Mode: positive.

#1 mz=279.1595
149.0237 100 C8H5O3+
279.1581 12 C16H23O4+ precursor
Annotation: Tentatively Dibutyl phthalate, CCCCOC(=O)c1ccccc1C(=O)OCCCC or a related isomer (C16H22O4, [M+H]+). Class: Benzene and substituted derivatives. Estimated probability 0.52. Retention time: 11.7 min.
Ranked candidates for C16H22O4 [M+H]+: Dibutyl phthalate, CCCCOC(=O)c1ccccc1C(=O)OCCCC, p=52%; Diisobutyl phthalate, CC(C)COC(=O)c1ccccc1C(=O)OCC(C)C, p=6%; Octyl hydrogen phthalate, CCCCCCCCOC(=O)c1ccccc1C(=O)O, p=5%; not listed, p=37%

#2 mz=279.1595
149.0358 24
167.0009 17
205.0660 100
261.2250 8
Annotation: Tentative composition C16H23O4+. Some main peaks are unassigned, so the spectrum may be mixed. Retention time: 11.3 min.

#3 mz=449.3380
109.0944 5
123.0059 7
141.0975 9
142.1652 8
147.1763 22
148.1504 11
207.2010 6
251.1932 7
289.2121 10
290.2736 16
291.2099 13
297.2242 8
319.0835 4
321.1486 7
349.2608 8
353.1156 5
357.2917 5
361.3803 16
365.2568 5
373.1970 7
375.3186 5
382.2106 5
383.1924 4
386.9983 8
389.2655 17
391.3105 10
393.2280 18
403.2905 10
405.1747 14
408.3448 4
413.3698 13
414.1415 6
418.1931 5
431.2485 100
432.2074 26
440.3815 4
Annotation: Tentative composition C26H45N2O4+. A better scan would help confirm this. Some main peaks are unassigned, so the spectrum may be mixed. Retention time: 11.6 min.

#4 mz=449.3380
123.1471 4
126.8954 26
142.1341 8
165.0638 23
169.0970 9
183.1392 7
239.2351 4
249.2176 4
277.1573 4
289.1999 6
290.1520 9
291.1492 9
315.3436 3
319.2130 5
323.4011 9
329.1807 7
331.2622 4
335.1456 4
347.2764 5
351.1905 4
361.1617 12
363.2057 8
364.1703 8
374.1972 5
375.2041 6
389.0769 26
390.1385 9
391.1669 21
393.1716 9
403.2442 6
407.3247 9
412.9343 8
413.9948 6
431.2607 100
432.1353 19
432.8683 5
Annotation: Tentative composition C26H45N2O4+. A better scan would help confirm this. Retention time: 11.2 min.

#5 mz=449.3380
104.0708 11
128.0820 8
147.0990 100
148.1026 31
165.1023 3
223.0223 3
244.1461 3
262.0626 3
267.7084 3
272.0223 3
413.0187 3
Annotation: Tentative composition C26H45N2O4+. A better scan would help confirm this. Some main peaks are unassigned, so the spectrum may be mixed. Retention time: 11.6 min.

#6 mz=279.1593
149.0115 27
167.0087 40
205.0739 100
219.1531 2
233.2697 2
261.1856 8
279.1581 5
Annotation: Composition C16H23O4+; not identified further. A better scan would help confirm this. Some main peaks are unassigned, so the spectrum may be mixed. Retention time: 11.6 min.

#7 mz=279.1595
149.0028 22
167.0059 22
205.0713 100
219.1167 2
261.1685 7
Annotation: Composition C16H23O4+; not identified further. A better scan would help confirm this. Some main peaks are unassigned, so the spectrum may be mixed. Retention time: 11.7 min.

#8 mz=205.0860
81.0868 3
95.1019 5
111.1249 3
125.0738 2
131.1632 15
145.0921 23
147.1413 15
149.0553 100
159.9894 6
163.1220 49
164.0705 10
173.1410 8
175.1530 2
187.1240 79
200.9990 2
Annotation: Composition C12H13O3+; not identified further. A better scan would help confirm this. Some main peaks are unassigned, so the spectrum may be mixed. Retention time: 11.5 min.

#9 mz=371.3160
101.0597 41 C5H9O2+
111.0442 100 C6H7O2+
129.0549 93 C6H9O3+
147.0654 12 C6H11O4+
Annotation: [M+H]+ of C22H42O4; best candidate, uncertain: Di(2-ethylhexyl) adipate, CCCCC(CC)COC(=O)CCCCC(=O)OCC(CC)CCCC. Class: Fatty Acyls. Estimated probability 0.66. Retention time: 11.9 min.
Ranked candidates for C22H42O4 [M+H]+: Di(2-ethylhexyl) adipate, CCCCC(CC)COC(=O)CCCCC(=O)OCC(CC)CCCC, p=66%; Dioctyl adipate, CCCCCCCCOC(=O)CCCCC(=O)OCCCCCCCC, p=11%; not listed, p=23%

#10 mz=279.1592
149.0236 100 C8H5O3+
279.1568 12 C16H23O4+ precursor
Annotation: Ion C16H23O4+, likely [M+H]+ of C16H22O4; structure open. Class: Benzene and substituted derivatives. Estimated probability 0.84. Retention time: 11.4 min.
Ranked candidates for C16H22O4 [M+H]+: Dibutyl phthalate, CCCCOC(=O)c1ccccc1C(=O)OCCCC, p=30%; Octyl hydrogen phthalate, CCCCCCCCOC(=O)c1ccccc1C(=O)O, p=6%; Diisobutyl phthalate, CC(C)COC(=O)c1ccccc1C(=O)OCC(C)C, p=6%; not listed, p=58%

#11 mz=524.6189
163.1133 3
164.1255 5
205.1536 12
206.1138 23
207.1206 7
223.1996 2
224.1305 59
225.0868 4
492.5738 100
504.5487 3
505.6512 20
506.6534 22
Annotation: Likely inorganic or metal-containing ion. A better scan would help confirm this. Estimated probability 0.78. Retention time: 11.8 min.

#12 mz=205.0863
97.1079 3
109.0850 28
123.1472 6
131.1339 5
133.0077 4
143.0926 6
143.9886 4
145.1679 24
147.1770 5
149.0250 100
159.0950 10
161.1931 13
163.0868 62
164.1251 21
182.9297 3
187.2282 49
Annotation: Tentative composition C12H13O3+. A better scan would help confirm this. Some main peaks are unassigned, so the spectrum may be mixed. Retention time: 11.7 min.

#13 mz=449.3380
132.0092 42
133.0428 10
141.1766 11
149.1613 5
150.1273 25 C10H16N+
163.0549 4 C13H7+
165.0965 9
207.1316 12
221.1858 5 C10H25N2O3+
289.1700 10
291.2427 17 C18H31N2O+
299.0809 5
301.2081 4
307.3776 4
309.2711 6
321.1278 6
337.2463 12
346.3447 5
347.2533 6
349.2820 5
361.1668 12
365.2296 5
371.1116 6
387.1880 7
389.2010 37
390.1885 7
391.2275 14
391.8612 6
393.0912 11
403.4196 7
405.2208 13
413.2065 13
414.2634 9
421.4976 6
431.3022 100 C26H41NO4+•
432.2138 30
Annotation: Tentative composition C26H45N2O4+. Estimated probability 0.75. Retention time: 11.4 min.

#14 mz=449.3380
109.1014 4 C8H13+
120.0783 3
123.1073 3
127.0155 22
132.0446 100 C8H6NO+
132.8532 3
133.0512 11
147.1774 3
149.0720 5 C8H9N2O+
150.0774 15
151.1099 3
165.0316 26
170.0378 3
180.7841 3
183.0430 8
215.8889 3
272.7673 3
322.2413 4
442.9887 3
Annotation: Tentative composition C26H45N2O4+. A better scan would help confirm this. Estimated probability 0.73. Retention time: 11.4 min.

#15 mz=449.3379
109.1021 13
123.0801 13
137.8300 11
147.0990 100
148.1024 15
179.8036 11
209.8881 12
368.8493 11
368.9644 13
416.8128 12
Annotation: Tentative composition C26H45N2O4+. A better scan would help confirm this. Some main peaks are unassigned, so the spectrum may be mixed. Retention time: 11.8 min.

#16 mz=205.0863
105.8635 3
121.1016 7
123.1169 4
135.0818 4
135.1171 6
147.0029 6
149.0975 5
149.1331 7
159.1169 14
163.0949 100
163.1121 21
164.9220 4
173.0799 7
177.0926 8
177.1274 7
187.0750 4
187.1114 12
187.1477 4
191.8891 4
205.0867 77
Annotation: Tentative composition C12H13O3+. A better scan would help confirm this. Retention time: 11.7 min.

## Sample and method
Instrument: LTQ Velos ETD
Run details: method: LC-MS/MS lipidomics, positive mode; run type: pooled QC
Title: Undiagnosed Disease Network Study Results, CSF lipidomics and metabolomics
